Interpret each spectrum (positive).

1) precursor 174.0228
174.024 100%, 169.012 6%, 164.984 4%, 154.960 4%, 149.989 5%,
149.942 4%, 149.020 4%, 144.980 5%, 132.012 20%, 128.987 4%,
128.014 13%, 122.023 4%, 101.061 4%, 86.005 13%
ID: The ion is C6H8NO3S+. A better scan would help confirm this. Elutes at 97 s.

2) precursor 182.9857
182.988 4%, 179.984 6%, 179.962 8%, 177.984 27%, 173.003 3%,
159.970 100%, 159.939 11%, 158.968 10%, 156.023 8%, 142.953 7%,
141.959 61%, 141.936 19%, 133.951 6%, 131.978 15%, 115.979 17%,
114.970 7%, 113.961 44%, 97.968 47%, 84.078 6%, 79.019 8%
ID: Likely inorganic or metal-containing ion. (p = 0.80). Elutes at 90 s.

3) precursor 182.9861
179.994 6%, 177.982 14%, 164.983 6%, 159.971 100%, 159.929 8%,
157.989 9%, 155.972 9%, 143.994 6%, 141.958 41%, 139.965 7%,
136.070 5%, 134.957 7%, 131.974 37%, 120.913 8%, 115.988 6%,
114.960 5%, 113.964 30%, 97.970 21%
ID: Likely inorganic or metal-containing ion. (p = 0.80). Elutes at 92 s.

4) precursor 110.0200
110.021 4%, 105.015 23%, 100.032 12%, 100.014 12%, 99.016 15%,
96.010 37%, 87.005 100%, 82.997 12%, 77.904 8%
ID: Reads as magnesium adduct ion (MgC2H7O2Na+). A better scan would help confirm this. (p = 0.80). Elutes at 122 s.

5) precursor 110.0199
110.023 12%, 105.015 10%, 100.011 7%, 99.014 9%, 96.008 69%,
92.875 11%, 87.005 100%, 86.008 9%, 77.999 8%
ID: Reads as magnesium adduct ion (MgC2H7O2Na+). A better scan would help confirm this. (p = 0.80). Elutes at 113 s.

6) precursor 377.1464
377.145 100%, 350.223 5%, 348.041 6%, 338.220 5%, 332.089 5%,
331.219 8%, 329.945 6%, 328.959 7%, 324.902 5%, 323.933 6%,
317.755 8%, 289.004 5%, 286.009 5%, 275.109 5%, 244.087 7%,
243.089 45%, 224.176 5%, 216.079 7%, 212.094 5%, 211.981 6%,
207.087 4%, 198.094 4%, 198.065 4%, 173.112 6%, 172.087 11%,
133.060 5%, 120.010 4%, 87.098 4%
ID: Tentatively Riboflavin, Cc1cc2nc3c(=O)[nH]c(=O)nc-3n(CC(O)C(O)C(O)CO)c2cc1C (C17H20N4O6, [M+H]+). Elutes at 115 s.

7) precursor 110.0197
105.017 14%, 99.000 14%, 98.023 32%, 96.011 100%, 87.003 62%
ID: Reads as magnesium adduct ion (MgC2H7O2Na+). A better scan would help confirm this. (p = 0.80). Elutes at 116 s.

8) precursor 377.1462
377.145 100% (precursor), 374.899 2%, 359.134 3% (C17H19N4O5+ (H2O lost)), 356.148 1%, 355.194 1%,
335.069 2%, 335.038 2%, 334.676 2%, 331.090 2%, 302.003 2%,
294.035 1%, 259.978 1%, 256.124 1%, 245.098 3%, 244.088 5% (C16H10N3+),
243.089 29% (C12H11N4O2+), 242.952 1%, 218.124 1%, 216.074 4% (C8H12N2O5+•), 173.092 2%,
172.089 6% (C12H12O+•), 171.072 1%, 170.993 1%, 167.038 1%, 156.039 1%,
132.106 2%, 130.067 1%, 81.035 1% (C5H5O+)
ID: Tentatively Riboflavin, Cc1cc2nc3c(=O)[nH]c(=O)nc-3n(CC(O)C(O)C(O)CO)c2cc1C (C17H20N4O6, [M+H]+). (p = 0.56). Elutes at 116 s.
Possible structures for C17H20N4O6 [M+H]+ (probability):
Riboflavin, Cc1cc2nc3c(=O)[nH]c(=O)nc-3n(CC(O)C(O)C(O)CO)c2cc1C (0.56)
Cc1ccc2c(nc3c(=O)[nH]c(=O)nc-3n2CC(O)C(O)C(O)CO)c1C (0.08)
Cc1ccc2nc3c(=O)[nH]c(=O)nc-3n(CC(O)C(O)C(O)CO)c2c1C (0.04)
something else (0.32)

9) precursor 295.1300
295.129 100% (precursor), 279.108 8%, 278.111 8%, 251.040 4%, 250.175 5%,
246.096 6%, 245.989 5%, 242.200 5%, 240.014 4%, 238.941 6%,
233.035 5%, 214.148 7%, 212.076 4%, 208.959 4%, 186.091 10% (C12H12NO+),
182.030 4%, 178.020 6%, 167.094 13% (C9H13NO2+•), 166.086 62% (C9H12NO2+), 151.053 4%,
149.060 4% (C9H9O2+), 148.060 6% (C5H10NO4+), 140.982 4%, 136.062 4%, 130.046 4%,
120.082 47%, 89.042 6%, 79.054 5% (C6H7+)
ID: Tentatively Glutamylphenylalanine, NC(CCC(=O)NC(Cc1ccccc1)C(=O)O)C(=O)O (C14H18N2O5, [M+H]+). (p = 0.56). Elutes at 100 s.
Possible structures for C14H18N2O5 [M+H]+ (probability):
Glutamylphenylalanine, NC(CCC(=O)NC(Cc1ccccc1)C(=O)O)C(=O)O (0.56)
CCOC(=O)CNC(=O)NC(Cc1ccccc1)C(=O)O (0.04)
COC(=O)NCCC(=O)NC(Cc1ccccc1)C(=O)O (0.03)
something else (0.37)

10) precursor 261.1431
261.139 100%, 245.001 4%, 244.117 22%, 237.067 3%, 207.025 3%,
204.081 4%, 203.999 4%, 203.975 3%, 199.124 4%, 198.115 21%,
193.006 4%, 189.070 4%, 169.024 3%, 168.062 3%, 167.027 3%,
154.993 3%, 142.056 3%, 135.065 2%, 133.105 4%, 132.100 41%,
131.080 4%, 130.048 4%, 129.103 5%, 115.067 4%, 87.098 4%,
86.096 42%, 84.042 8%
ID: Losses from the precursor: NH3 to 244.117, C5H7NO3 to 132.100. Fragments with one fitting formula: 86.096 C5H12N+. Possible markers: 86.096 (leucine or isoleucine immonium). Elutes at 94 s.

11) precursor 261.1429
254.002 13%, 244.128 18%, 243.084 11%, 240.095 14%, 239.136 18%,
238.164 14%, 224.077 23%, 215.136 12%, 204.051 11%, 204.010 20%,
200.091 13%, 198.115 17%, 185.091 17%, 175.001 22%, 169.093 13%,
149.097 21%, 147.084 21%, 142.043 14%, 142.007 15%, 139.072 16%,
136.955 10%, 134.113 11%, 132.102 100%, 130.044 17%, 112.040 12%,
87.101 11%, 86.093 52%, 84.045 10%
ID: No confident match or formula. Elutes at 93 s.

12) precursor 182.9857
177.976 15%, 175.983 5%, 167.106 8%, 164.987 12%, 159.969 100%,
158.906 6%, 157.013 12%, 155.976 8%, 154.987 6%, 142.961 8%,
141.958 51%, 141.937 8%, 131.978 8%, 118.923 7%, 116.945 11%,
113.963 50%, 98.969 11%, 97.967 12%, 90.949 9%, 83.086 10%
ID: Likely inorganic or metal-containing ion. (p = 0.80). Elutes at 123 s.

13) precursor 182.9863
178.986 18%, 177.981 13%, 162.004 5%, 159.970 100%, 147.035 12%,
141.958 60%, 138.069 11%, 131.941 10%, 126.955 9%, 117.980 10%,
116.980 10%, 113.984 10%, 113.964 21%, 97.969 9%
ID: Likely inorganic or metal-containing ion. (p = 0.80). Elutes at 126 s.

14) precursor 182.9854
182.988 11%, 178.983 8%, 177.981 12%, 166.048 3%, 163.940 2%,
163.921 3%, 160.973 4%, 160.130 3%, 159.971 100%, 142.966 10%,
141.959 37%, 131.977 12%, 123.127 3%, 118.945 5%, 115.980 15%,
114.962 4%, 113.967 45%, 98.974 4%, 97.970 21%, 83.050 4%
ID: Likely inorganic or metal-containing ion. (p = 0.80). Elutes at 91 s.

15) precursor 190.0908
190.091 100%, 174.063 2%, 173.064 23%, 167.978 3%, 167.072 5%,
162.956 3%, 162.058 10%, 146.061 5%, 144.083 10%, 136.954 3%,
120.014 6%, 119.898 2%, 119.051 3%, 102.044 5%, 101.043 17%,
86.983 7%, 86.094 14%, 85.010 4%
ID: The ion is C8H16NO2S+. A better scan would help confirm this. Elutes at 101 s.

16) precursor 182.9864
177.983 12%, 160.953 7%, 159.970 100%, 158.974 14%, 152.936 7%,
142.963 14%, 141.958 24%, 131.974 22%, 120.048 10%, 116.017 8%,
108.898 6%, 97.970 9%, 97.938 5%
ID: Likely inorganic or metal-containing ion. (p = 0.80). Elutes at 122 s.

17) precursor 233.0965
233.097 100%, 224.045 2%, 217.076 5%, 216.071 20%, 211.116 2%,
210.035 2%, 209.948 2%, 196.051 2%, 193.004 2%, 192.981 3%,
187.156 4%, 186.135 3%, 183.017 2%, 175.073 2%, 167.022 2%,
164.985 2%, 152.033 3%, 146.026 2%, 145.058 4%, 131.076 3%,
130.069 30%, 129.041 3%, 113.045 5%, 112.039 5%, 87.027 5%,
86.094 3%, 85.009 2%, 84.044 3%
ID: The ion is C9H17N2O3S+. A better scan would help confirm this. Elutes at 100 s.

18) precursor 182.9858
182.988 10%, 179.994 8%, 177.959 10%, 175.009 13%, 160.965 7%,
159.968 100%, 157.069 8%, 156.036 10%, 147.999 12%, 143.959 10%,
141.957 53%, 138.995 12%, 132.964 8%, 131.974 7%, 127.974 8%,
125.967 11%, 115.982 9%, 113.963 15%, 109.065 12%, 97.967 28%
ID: Likely inorganic or metal-containing ion. (p = 0.80). Elutes at 125 s.

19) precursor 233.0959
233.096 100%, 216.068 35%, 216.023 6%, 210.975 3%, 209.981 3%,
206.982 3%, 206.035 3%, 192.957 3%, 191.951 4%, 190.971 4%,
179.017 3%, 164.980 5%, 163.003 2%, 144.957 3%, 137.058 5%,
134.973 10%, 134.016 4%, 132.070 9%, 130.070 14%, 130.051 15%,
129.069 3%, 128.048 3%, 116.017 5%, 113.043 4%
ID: The ion is C9H17N2O3S+. A better scan would help confirm this. Elutes at 101 s.

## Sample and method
Organism or sample type: Mus musculus
MS platform: Bruker impact HD (Q-TOF)
Preparation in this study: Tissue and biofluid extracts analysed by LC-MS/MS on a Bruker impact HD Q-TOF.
Sample metadata: treatment: saline (vehicle control); material: fetal intestine; time: embryonic day 17.5
Data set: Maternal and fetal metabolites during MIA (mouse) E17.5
